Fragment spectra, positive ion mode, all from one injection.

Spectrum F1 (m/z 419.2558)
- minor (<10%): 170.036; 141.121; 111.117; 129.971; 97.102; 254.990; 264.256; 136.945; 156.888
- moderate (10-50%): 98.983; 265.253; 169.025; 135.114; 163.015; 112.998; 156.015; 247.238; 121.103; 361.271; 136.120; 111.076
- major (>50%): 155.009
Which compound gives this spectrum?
Ion formula probably C21H40O6P+. Observed at 7.4 min.
Annotated peaks: m/z 97.102 C7H13+; m/z 98.983 H4O4P+; m/z 111.117 C8H15+; m/z 155.009 C3H8O5P+; m/z 163.015 C5H8O4P+; m/z 169.025 C4H10O5P+; m/z 265.253 C18H33O+ (loss of C3H7O5P)

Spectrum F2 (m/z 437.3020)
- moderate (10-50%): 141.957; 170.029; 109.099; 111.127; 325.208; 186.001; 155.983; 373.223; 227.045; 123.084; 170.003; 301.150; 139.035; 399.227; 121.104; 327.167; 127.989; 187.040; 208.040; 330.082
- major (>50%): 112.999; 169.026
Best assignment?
Ion formula probably C22H46O6P+. Observed at 7.5 min.

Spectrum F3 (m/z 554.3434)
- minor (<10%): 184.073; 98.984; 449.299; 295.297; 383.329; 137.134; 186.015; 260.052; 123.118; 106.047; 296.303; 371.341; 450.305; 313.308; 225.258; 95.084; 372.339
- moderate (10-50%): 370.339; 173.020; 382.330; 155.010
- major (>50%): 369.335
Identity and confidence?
Probably LPS 20:0, C26H52NO9P, as [M+H]+. Observed at 7.6 min.
Annotated peaks: m/z 98.984 H4O4P+; m/z 155.010 C3H8O5P+; m/z 173.020 C3H10O6P+; m/z 184.073 C5H15NO4P+; m/z 369.335 C23H45O3+ (loss of C3H8NO6P); m/z 382.330 C23H44NO3+ (loss of C3H9O6P); m/z 449.299 C23H46O6P+ (loss of C3H7NO3)

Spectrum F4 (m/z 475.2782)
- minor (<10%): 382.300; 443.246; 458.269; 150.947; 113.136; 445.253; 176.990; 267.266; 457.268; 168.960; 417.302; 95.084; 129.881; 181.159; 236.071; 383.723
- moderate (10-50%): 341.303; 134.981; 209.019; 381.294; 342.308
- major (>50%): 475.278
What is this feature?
Tentatively CCCCCCCCCCCCCCCCCC(=O)OCC(O)COP(=O)(O)OC or a related isomer (C22H45O7P, [M+Na]+). Observed at 7.8 min.

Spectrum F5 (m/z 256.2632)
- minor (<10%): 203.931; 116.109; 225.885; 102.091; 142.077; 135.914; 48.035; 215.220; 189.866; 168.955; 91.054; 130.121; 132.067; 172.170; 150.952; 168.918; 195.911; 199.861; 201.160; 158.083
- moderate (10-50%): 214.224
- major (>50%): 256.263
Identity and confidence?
Ion formula probably C16H34NO+. A better scan would help confirm this. Observed at 7.9 min.

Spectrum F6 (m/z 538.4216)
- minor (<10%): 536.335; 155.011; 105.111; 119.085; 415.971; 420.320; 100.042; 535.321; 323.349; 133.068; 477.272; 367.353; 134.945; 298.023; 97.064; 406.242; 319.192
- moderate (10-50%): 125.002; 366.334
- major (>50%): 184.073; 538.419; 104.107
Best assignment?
Tentatively the lipid LPC O-20:0 (C28H60NO6P, [M+H]+). Observed at 7.9 min.
Annotated peaks: m/z 104.107 C5H14NO+; m/z 119.085 C9H11+; m/z 155.011 C3H8O5P+; m/z 184.073 C5H15NO4P+; m/z 420.320 C22H47NO4P+ (loss of C6H14O2); m/z 538.419 C28H61NO6P+ precursor

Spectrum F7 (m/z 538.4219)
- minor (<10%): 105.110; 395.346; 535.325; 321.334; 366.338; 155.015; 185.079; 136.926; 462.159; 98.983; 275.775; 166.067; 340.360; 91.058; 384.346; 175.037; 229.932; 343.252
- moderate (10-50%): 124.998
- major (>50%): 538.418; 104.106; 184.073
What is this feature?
Tentatively the lipid LPC O-20:0 (C28H60NO6P, [M+H]+). A better scan would help confirm this. Observed at 8.0 min.
Annotated peaks: m/z 98.983 H4O4P+; m/z 104.106 C5H14NO+; m/z 124.998 C2H6O4P+; m/z 175.037 C3H12O6P+; m/z 184.073 C5H15NO4P+; m/z 384.346 C23H46NO3+ (loss of C5H15O3P); m/z 538.418 C28H61NO6P+ precursor

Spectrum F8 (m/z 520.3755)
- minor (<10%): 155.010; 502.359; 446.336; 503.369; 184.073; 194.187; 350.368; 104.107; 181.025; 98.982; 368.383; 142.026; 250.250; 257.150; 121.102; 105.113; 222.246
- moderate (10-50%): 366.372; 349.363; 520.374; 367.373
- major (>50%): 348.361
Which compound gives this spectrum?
Probably LPE O-22:2, C27H54NO6P, as [M+H]+. Observed at 8.1 min.
Annotated peaks: m/z 155.010 C3H8O5P+; m/z 184.073 C5H15NO4P+; m/z 348.361 C24H46N+ (loss of C3H9O6P); m/z 366.372 C24H48NO+ (loss of C3H7O5P); m/z 446.336 C24H49NO4P+ (loss of C3H6O2); m/z 520.374 C27H55NO6P+ precursor

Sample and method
Source: Homo sapiens
Instrument: maXis
Run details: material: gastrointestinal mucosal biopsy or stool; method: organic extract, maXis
Title: Human dataset
Keywords: Human, Gastrointestinal tract
Repository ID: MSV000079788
